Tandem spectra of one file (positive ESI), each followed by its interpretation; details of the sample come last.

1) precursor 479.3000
81.0700[6][C6H9+] 85.0650[5][C5H9O+] 95.0853[6][C7H11+] 109.1016[5][C8H13+] 203.1801[26][C15H23+] 213.1642[10][C16H21+]
231.1740[100][C16H23O+] 258.2245[6] 301.1798[21][C19H25O3+] 319.1877[5] 403.2501[6] 431.7735[4]
461.2904[21][C27H41O6+] 462.2678[6]
ID: Tentative composition C27H43O7+. It comes off at 5.0 min.

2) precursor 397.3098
93.0699[6][C7H9+] 95.0855[9][C7H11+] 102.0914[9] 105.0703[7][C8H9+] 107.0854[6][C8H11+] 119.0854[7][C9H11+]
131.0849[6][C10H11+] 145.1003[9][C11H13+] 159.1165[15][C12H15+] 185.1330[6][C14H17+] 199.1481[6][C15H19+] 213.1636[7][C16H21+]
215.1789[7][C16H23+] 397.3092[100][precursor]
ID: Tentative composition C27H41O2+. It comes off at 5.0 min.

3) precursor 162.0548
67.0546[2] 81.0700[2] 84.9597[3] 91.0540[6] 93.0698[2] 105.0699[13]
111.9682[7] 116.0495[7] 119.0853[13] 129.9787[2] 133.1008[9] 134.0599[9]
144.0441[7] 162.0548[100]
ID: C9H8NO2+; most likely C9H7NO2 as [M+H]+. No structure assigned. It comes off at 5.2 min.

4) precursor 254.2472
57.0704[5][C4H9+] 72.0159[3] 85.0753[3] 86.0600[11][C4H8NO+] 100.0756[26][C5H10NO+] 254.2472[100][precursor]
ID: C16H32NO+; most likely C16H31NO as [M+H]+. No structure assigned. It comes off at 5.2 min.
Possible structures for C16H31NO [M+H]+ (probability): 1-Dodecyl-2-pyrrolidinone, CCCCCCCCCCCCN1CCCC1=O (0.07); 1-undecylpiperidin-2-one, CCCCCCCCCCCN1CCCCC1=O (0.03); other (0.90)

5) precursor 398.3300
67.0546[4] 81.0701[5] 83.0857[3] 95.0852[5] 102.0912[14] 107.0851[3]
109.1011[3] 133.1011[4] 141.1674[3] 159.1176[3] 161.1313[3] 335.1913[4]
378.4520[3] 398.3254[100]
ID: By mass alone: 133.1011 C10H13+, 109.1011 C8H13+, 107.0851 C8H11+, 102.0912 C5H12NO+, 95.0852 C7H11+, 83.0857 C6H11+, 81.0701 C6H9+, 67.0546 C5H7+. It comes off at 5.0 min.

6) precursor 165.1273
67.0545[12][C5H7+] 79.0543[12][C6H7+] 81.0699[32][C6H9+] 91.0540[18][C7H7+] 93.0699[19][C7H9+] 95.0853[13][C7H11+]
105.0697[29][C8H9+] 107.0853[15][C8H11+] 109.0646[10][C7H9O+] 119.0855[29][C9H11+] 121.1010[32][C9H13+] 142.9668[66]
147.1166[63][C11H15+] 165.1272[100][precursor]
ID: The ion is C11H17O+. It comes off at 5.0 min.

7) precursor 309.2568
67.0546[7][C5H7+] 81.0700[17][C6H9+] 93.0699[9][C7H9+] 95.0855[10][C7H11+] 107.0857[16][C8H11+] 109.1009[8][C8H13+]
119.0856[8][C9H11+] 135.1164[8][C10H15+] 159.1167[7][C12H15+] 161.1322[9][C12H17+] 199.1474[8][C15H19+] 213.1629[8][C16H21+]
291.1959[7] 309.2574[100][precursor]
ID: Tentative composition C23H33+. A better scan would help confirm this. It comes off at 5.1 min.

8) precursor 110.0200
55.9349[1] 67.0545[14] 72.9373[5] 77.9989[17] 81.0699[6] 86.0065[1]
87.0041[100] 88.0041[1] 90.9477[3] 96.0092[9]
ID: Unassigned. It comes off at 5.0 min.

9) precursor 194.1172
58.0655[18][C3H8N+] 71.9519[8] 107.0490[2] 111.9685[9] 112.9781[3] 129.9787[2]
130.9887[2] 133.1010[2] 135.0439[67][C8H7O2+] 135.1168[2] 136.0466[2] 148.9769[2]
175.1476[2] 194.1173[100][precursor]
ID: C11H16NO2+; most likely C11H16NO2 as [M]+. No structure assigned. It comes off at 5.1 min.
Possible structures for C11H16NO2 [M]+ (probability): (4-carboxyphenyl)methyl-trimethylazanium, C[N+](C)(C)Cc1ccc(C(=O)O)cc1 (0.48); (3-carboxyphenyl)methyl-trimethylazanium, C[N+](C)(C)Cc1cccc(C(=O)O)c1 (0.03); other (0.49)

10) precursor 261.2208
67.0546[12][C5H7+] 81.0702[25][C6H9+] 91.9123[11] 93.0699[14][C7H9+] 95.0855[14][C7H11+] 107.0855[12][C8H11+]
121.1012[30][C9H13+] 133.1019[11][C10H13+] 135.1169[16][C10H15+] 145.1008[12][C11H13+] 147.1170[12][C11H15+] 149.1323[15][C11H17+]
243.2117[31] 261.2214[100][precursor]
ID: The ion is C18H29O+. It comes off at 5.1 min.

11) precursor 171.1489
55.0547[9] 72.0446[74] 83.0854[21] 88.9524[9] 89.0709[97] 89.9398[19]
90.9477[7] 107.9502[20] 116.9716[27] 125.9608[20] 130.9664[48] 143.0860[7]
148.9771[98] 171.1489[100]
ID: Tentative composition C9H19N2O+. It comes off at 5.3 min.

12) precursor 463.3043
99.0440[9][C5H7O2+] 107.0854[4] 126.0217[7] 145.1010[9][C11H13+] 147.1168[9][C11H15+] 159.1169[9][C12H15+]
171.1166[4] 173.1326[8][C13H17+] 253.1945[53][C19H25+] 254.1983[7] 271.2049[100][C19H27O+] 272.2082[12]
289.2155[27][C19H29O2+] 463.3097[13][precursor]
ID: C27H43O6+; most likely C27H42O6 as [M+H]+. No structure assigned. It comes off at 5.2 min.

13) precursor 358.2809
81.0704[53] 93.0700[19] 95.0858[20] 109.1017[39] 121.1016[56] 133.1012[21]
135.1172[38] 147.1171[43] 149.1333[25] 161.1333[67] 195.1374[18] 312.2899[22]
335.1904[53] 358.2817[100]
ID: Tentative composition C24H37O2+. What was isolated is the M+1 isotope of that ion. It comes off at 5.1 min.

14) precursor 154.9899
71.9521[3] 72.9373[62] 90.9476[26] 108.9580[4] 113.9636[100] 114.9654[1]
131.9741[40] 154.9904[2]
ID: Reads as inorganic or metal-containing ion. It comes off at 5.2 min.

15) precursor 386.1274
63.0230[5][C5H3+] 95.0856[10][C7H11+] 126.0213[6][C2H8NO3S+] 156.0112[7][C6H6NO2S+] 225.9436[6] 229.1077[55][C12H13N4O+]
230.1159[13][C12H14N4O+•] 231.1228[26] 290.7969[6] 295.7175[6] 386.1270[100][precursor]
ID: C18H20N5O3S+; most likely C18H19N5O3S as [M+H]+. No structure assigned. It comes off at 5.2 min.
Possible structures for C18H19N5O3S [M+H]+ (probability): Nc1ccc(S(=O)(=O)Nc2nc3ccccc3nc2N2CCOCC2)cc1 (0.30); other (0.70)

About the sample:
Organism: Mus musculus
MS platform: Q Exactive
Run details: material: stool; method: C18 reverse phase, positive mode, Q Exactive; time: necropsy; latitude and longitude as deposited: 42.06 N, 87.67 W; strain: C57BL/6N; sleep: ad libitum; treatment: MV; extract: methanol-water (1:1)
Data set: ONR Primary - Stool
